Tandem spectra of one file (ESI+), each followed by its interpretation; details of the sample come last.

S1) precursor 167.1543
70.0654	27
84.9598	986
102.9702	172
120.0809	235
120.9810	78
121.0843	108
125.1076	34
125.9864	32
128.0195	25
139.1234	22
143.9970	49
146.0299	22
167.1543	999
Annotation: Best ion formula, uncertain: C10H19N2+. May be an in-source fragment. Much of the strong signal is not assigned to this ion. Observed at 5 s.

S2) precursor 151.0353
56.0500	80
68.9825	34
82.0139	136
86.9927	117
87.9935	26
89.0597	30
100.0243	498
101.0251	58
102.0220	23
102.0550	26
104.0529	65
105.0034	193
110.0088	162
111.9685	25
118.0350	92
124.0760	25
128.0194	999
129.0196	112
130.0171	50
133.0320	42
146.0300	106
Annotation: Reads as magnesium adduct ion (MgC5H7N2O2+). Observed at 5 s.

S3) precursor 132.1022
61.0110	23
69.0702	101	C5H9+ (loss of CH5NO2)
70.0654	171	C4H8N+ (loss of C2H6O2)
74.0239	36
86.0965	999	C5H12N+ (loss of CH2O2)
87.0263	41
87.0998	55
116.0707	85	C5H10NO2+ (loss of CH4)
Annotation: [M+H]+ of C6H13NO2; a weak lead is Leucine, CC(C)CC(N)C(=O)O or something close to it. Observed at 17 s.
Structure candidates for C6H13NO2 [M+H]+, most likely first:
- Leucine, CC(C)CC(N)C(=O)O: 0.67
- Isoleucine, CCC(C)C(N)C(=O)O: 0.03
- other: 0.30

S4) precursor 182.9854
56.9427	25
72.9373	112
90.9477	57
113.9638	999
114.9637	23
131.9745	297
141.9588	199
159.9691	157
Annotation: Likely inorganic or metal-containing ion. Observed at 4 s.

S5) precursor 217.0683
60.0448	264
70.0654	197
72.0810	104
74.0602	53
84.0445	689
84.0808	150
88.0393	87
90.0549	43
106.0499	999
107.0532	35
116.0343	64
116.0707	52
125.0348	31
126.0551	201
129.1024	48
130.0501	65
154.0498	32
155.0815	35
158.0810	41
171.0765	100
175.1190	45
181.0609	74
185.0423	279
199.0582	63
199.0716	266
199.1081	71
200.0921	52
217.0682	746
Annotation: Losses from the precursor: CH4O to 185.0423. Low-mass fragments fit 171.0765 C7H11N2O3+, 126.0551 C6H8NO2+, 106.0499 C3H8NO3+, 88.0393 C3H6NO2+, 84.0445 C4H6NO+, 74.0602 C3H8NO+, 70.0654 C4H8N+, 60.0448 C2H6NO+. Observed at 17 s.

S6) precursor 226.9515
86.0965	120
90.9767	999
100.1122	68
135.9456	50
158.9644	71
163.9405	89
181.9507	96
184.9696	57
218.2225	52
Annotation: Likely inorganic or metal-containing ion. Observed at 11 s.

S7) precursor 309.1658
72.0811	78	C4H10N+
81.0337	142	C5H5O+
82.0653	70	C5H8N+
84.0809	999	C5H10N+
85.0842	58
86.0965	123	C5H12N+
96.0444	58	C5H6NO+
106.9507	74
110.0602	118	C6H8NO+
111.0442	89	C6H7O2+
112.1122	86	C7H14N+
128.0708	668	C6H10NO2+
129.1024	51	C6H13N2O+
129.1388	68	C7H17N2+
130.0866	326	C6H12NO2+
140.0685	144
147.1130	155	C6H15N2O2+
164.1071	63	C10H14NO+
164.9302	551
191.0769	68
212.1285	57	C11H18NO3+ (loss of CH7NO4)
225.1234	508	C11H17N2O3+ (loss of CH8O4)
226.1271	65
256.1181	75	C12H18NO5+ (loss of 2 H2O + NH3)
273.1445	308	C12H21N2O5+ (loss of 2 H2O)
274.1285	53	C12H20NO6+ (loss of H2O + NH3)
291.1550	224	C12H23N2O6+ (loss of H2O)
309.1661	241	precursor
Annotation: [M+H]+ of C12H24N2O7, probably fructosyl-lysine, NC(CCCCNCC(=O)C(O)C(O)C(O)CO)C(=O)O. Observed at 14 s.
Structure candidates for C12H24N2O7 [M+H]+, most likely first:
- fructosyl-lysine, NC(CCCCNCC(=O)C(O)C(O)C(O)CO)C(=O)O: 0.79
- other: 0.21

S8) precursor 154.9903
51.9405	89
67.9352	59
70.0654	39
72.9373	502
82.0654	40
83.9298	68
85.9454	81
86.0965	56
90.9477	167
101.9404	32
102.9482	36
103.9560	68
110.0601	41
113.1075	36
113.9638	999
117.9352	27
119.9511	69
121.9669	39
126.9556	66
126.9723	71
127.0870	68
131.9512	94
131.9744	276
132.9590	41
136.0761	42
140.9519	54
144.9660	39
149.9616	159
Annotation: Likely inorganic or metal-containing ion. Observed at 8 s.

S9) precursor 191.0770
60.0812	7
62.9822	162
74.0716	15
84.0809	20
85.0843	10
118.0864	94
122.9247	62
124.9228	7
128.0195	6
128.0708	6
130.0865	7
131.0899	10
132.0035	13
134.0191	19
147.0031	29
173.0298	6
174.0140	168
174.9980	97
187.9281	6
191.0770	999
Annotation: Low-mass fragments fit 118.0864 C5H12NO2+, 74.0716 C2H8N3+. Observed at 14 s.

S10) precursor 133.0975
70.0654	999	C4H8N+ (loss of CH5NO2)
71.0687	47
74.0239	128	C2H4NO2+ (loss of C3H9N)
87.0553	32
88.0393	66	C3H6NO2+ (loss of C2H7N)
90.0550	51	C3H8NO2+ (loss of C2H5N)
115.0867	78	C5H11N2O+ (loss of H2O)
116.0707	473	C5H10NO2+ (loss of NH3)
117.0740	28
Annotation: [M+H]+ of C5H12N2O2, probably Ornithine, NCCCC(N)C(=O)O. Likely class: Carboxylic acids and derivatives. Observed at 14 s.
Structure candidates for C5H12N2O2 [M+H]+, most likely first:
- Ornithine, NCCCC(N)C(=O)O: 0.81
- other: 0.19

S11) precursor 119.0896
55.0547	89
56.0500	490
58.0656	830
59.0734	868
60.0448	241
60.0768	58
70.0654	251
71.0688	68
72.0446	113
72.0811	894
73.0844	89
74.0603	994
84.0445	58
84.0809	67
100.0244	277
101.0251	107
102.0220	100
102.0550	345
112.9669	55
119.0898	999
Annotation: Best ion formula, uncertain: C5H12NO2+. What was isolated is the M+1 isotope of that ion. Observed at 12 s.

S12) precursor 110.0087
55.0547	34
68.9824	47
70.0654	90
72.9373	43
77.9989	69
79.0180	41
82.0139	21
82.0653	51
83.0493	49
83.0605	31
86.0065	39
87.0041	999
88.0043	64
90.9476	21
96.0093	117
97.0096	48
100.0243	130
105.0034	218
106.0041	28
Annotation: Reads as magnesium adduct ion (MgC3H4NO2+). Observed at 6 s.

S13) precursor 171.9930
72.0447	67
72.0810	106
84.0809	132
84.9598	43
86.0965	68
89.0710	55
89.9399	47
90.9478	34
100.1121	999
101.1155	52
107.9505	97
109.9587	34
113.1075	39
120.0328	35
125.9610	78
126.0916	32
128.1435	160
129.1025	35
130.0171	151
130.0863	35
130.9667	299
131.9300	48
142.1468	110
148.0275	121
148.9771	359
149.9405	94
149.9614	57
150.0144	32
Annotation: Likely inorganic or metal-containing ion. Observed at 12 s.

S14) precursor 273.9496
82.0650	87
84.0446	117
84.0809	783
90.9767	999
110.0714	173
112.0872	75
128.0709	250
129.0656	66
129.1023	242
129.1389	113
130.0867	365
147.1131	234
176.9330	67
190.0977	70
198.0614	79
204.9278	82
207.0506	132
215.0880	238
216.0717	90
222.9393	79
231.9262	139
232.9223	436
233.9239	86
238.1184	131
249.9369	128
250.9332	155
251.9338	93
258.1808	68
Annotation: Unknown. Observed at 12 s.

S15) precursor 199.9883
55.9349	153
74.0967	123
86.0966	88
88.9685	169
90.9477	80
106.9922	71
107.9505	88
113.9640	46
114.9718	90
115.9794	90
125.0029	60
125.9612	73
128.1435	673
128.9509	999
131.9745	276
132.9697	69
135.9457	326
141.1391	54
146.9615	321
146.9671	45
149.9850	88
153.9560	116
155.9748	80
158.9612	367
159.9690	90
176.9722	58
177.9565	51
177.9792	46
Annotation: Likely inorganic or metal-containing ion. Observed at 5 s.

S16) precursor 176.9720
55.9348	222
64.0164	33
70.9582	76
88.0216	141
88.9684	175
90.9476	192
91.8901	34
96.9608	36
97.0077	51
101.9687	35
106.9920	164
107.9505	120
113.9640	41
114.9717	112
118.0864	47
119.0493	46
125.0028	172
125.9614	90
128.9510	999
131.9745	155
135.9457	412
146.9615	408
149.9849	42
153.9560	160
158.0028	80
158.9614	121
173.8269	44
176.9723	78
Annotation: Likely inorganic or metal-containing ion. Observed at 5 s.

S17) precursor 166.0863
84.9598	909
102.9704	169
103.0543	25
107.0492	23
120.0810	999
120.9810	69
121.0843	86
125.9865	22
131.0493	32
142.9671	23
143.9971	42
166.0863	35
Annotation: [M+H]+ of C9H11NO2; best candidate, uncertain: Phenylalanine, NC(Cc1ccccc1)C(=O)O. Much of the strong signal is not assigned to this ion. Observed at 6 s.

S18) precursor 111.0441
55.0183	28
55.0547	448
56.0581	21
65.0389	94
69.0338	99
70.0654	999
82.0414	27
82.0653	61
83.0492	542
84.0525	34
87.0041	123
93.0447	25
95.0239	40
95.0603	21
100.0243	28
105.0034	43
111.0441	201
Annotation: Losses from the precursor: CO to 83.0492. Low-mass fragments fit 83.0492 C5H7O+, 69.0338 C4H5O+, 65.0389 C5H5+, 55.0547 C4H7+. Observed at 18 s.

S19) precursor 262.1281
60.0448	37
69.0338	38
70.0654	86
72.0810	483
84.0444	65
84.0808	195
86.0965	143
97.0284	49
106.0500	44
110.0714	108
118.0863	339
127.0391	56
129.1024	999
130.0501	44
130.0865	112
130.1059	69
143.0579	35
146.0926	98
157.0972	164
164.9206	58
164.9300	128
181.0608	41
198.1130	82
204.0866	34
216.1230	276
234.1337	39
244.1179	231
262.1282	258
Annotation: Losses from the precursor: H2O to 244.1179, CH2O2 to 216.1230, C5H8O4 to 130.0865, C6H8O6 to 86.0965. Low-mass fragments fit 157.0972 C7H13N2O2+, 146.0926 C5H12N3O2+, 130.0865 C6H12NO2+, 129.1024 C6H13N2O+, 127.0391 C6H7O3+, 118.0863 C5H12NO2+, 110.0714 C5H8N3+, 86.0965 C5H12N+, 84.0808 C5H10N+, 84.0444 C4H6NO+, 72.0810 C4H10N+, 70.0654 C4H8N+. Observed at 18 s.

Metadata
Sample origin: Lactobacillus reuteri
MS platform: Q Exactive
Preparation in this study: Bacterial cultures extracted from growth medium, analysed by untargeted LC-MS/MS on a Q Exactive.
Time: 72 h
Strain: G000016825 | Limosilactobacillus reuteri CF48-3A
Treatment: no bile acids (control)
Material: bacterial culture
Dataset: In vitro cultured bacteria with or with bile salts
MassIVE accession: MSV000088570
